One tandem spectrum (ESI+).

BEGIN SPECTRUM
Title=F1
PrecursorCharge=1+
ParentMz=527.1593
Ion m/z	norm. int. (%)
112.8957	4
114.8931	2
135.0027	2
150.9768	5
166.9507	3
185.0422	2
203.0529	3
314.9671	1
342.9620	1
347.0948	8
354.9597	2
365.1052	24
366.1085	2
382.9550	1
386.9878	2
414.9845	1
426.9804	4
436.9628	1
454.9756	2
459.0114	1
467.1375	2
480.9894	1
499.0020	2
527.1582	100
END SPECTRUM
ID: Best ion formula, uncertain: C18H32NaO16+. Likely class: Organooxygen compounds. Estimated probability 0.86. RT = 17 s.
Peak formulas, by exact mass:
- 185.0422 C6H10NaO5+
- 203.0529 C6H12NaO6+
- 347.0948 C12H20NaO10+
- 365.1052 C12H22NaO11+
- 467.1375 C16H28NaO14+ loss of C2H4O2
- 527.1582 precursor

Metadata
Source given for the study: built environment
Acquired on: Q Exactive
Surface location: stair_handrail
Extract: 50% ethanol
Material: metal surface swab
Setting: teaching building
Method: C18 positive ESI Q Exactive Plus
Study: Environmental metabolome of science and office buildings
Tags: built environment
